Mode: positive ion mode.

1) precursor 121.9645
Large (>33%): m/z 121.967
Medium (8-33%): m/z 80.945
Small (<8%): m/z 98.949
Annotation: Reads as inorganic or metal-containing ion. A better scan would help confirm this. Estimated probability 0.68. RT 10.3 min.

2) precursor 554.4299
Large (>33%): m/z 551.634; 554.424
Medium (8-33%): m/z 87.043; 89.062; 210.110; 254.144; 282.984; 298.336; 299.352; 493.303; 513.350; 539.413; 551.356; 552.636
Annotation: No annotation. RT 10.3 min.

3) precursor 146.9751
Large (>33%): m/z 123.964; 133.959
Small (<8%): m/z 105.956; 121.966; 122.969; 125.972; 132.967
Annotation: Reads as inorganic or metal-containing ion. Estimated probability 0.80. RT 10.5 min.

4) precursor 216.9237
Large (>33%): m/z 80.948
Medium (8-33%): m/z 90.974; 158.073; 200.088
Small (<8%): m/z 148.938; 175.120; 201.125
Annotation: Reads as salt cluster ion (C2O2ClF3Na3+). Estimated probability 0.97. RT 9.9 min.

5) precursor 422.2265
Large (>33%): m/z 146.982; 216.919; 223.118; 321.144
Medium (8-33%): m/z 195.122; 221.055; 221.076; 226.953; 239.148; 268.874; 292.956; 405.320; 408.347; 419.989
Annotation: Unknown. RT 10.3 min.

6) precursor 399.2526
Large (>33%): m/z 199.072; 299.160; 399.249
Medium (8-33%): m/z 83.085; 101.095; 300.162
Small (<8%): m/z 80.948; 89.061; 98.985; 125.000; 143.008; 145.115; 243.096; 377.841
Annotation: Likely Tri(butoxyethyl)phosphate, CCCCOCCOP(=O)(OCCOCCCC)OCCOCCCC (C18H39O7P, [M+H]+). A better scan would help confirm this. Estimated probability 0.84. RT 10.5 min.
Peak formulas, by exact mass: 399.249 precursor; 299.160 C12H28O6P+ (C6H12O lost); 199.072 C6H16O5P+; 125.000 C2H6O4P+; 101.095 C6H13O+; 83.085 C6H11+
Chance of each structure for C18H39O7P [M+H]+: Tri(butoxyethyl)phosphate, CCCCOCCOP(=O)(OCCOCCCC)OCCOCCCC (0.84); tris[2-(2-methylpropoxy)ethyl] phosphate, CC(C)COCCOP(=O)(OCCOCC(C)C)OCCOCC(C)C (0.03); something else (0.13)

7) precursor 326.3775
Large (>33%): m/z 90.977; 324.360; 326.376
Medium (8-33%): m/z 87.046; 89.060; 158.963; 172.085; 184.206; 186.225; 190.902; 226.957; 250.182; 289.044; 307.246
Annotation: Tentative composition C22H48N+. RT 9.9 min.

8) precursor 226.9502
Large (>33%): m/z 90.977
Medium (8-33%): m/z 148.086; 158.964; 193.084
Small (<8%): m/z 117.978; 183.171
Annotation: Reads as salt cluster ion (C3HO4F3Na3+). A better scan would help confirm this. Estimated probability 0.94. RT 9.8 min.

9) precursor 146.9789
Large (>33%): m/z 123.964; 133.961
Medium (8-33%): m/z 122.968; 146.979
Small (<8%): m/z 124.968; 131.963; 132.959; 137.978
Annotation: Reads as inorganic or metal-containing ion. Estimated probability 0.80. RT 10.2 min.

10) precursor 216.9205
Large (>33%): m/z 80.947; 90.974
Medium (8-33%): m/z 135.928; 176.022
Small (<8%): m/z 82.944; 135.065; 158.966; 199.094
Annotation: Reads as salt cluster ion (C2O2ClF3Na3+). Estimated probability 0.97. RT 10.0 min.

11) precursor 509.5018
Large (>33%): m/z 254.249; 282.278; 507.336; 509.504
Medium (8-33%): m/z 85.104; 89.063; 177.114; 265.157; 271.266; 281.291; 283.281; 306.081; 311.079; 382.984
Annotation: Tentative composition C32H65N2O2+. A better scan would help confirm this. RT 9.8 min.

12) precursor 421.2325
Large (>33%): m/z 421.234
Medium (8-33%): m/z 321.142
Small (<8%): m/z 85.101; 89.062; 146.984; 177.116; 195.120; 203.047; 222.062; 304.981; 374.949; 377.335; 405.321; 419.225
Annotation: [M+Na]+ of C18H39O7P; best candidate, uncertain: Tri(butoxyethyl)phosphate, CCCCOCCOP(=O)(OCCOCCCC)OCCOCCCC. RT 9.8 min.

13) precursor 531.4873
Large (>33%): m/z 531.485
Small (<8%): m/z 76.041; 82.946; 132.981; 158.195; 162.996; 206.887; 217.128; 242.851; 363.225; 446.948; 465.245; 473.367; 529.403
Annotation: Tentative composition C32H64N2NaO2+. This ion alone may not settle the call. RT 9.8 min.

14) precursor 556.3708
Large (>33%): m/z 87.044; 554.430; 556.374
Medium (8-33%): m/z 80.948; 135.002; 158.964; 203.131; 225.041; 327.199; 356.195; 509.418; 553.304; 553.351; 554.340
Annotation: Low-mass fragments fit 87.044 C4H7O2+. RT 10.4 min.

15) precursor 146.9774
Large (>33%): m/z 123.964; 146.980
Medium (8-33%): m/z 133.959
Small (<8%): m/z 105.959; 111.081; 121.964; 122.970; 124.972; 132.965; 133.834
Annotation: Reads as inorganic or metal-containing ion. Estimated probability 0.80. RT 10.3 min.

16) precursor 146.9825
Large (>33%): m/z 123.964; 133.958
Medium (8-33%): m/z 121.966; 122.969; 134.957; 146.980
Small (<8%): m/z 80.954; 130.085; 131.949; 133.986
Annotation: Tentative composition C2H5NaO4P+. May be an in-source fragment. Some main peaks are unassigned, so the spectrum may be mixed. RT 10.0 min.

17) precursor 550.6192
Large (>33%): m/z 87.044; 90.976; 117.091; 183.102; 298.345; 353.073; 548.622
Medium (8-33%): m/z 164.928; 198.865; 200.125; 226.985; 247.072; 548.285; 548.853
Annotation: Low-mass fragments fit 117.091 C6H13O2+, 87.044 C4H7O2+. RT 10.4 min.

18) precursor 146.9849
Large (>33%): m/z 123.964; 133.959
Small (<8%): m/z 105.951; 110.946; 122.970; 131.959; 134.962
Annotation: Reads as inorganic or metal-containing ion. Estimated probability 0.80. RT 10.5 min.

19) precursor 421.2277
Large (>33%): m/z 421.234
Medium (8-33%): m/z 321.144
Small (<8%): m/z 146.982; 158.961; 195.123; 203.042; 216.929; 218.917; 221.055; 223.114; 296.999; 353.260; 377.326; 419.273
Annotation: Unassigned. RT 10.1 min.

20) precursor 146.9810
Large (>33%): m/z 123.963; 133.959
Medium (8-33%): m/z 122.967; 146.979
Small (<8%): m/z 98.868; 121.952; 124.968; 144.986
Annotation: Reads as inorganic or metal-containing ion. May be an in-source fragment. Estimated probability 0.80. RT 10.1 min.

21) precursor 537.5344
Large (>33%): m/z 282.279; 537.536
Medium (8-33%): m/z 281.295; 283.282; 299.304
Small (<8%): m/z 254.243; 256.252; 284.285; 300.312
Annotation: Likely formula C34H68N2O2 ([M+H]+, ion C34H69N2O2+). A better scan would help confirm this. Estimated probability 0.93. RT 10.5 min.
Peak formulas, by exact mass: 537.536 precursor; 299.304 C18H39N2O+; 282.279 C18H36NO+; 281.295 C18H37N2+
Chance of each structure for C34H68N2O2 [M+H]+: N-[2-(hexadecanoylamino)ethyl]hexadecanamide, CCCCCCCCCCCCCCCC(=O)NCCNC(=O)CCCCCCCCCCCCCCC (0.45); something else (0.55)

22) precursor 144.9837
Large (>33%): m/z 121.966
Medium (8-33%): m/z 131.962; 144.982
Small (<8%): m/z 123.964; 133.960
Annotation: Tentative composition C5H2N2NaS+. A better scan would help confirm this. Some main peaks are unassigned, so the spectrum may be mixed. RT 10.4 min.

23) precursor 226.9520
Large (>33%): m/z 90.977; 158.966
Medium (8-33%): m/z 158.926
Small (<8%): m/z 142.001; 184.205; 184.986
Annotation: Reads as salt cluster ion (C3H3O6Na4+). Estimated probability 0.97. RT 10.5 min.

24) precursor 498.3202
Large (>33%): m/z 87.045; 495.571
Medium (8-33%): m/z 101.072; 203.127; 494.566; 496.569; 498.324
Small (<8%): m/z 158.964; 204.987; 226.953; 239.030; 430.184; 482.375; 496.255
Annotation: Tentative composition C23H49NO8P+. This spectrum alone may not be enough to confirm it. Some main peaks are unassigned, so the spectrum may be mixed. RT 10.4 min.

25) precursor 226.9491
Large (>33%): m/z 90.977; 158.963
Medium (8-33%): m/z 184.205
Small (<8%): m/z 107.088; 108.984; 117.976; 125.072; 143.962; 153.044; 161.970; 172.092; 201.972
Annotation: Reads as inorganic or metal-containing ion. A better scan would help confirm this. Estimated probability 0.68. RT 10.4 min.

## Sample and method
MS platform: maXis
Study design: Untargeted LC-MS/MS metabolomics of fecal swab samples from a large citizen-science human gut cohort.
Sample metadata: run type: blank
Study: AmericanGut3K dataset
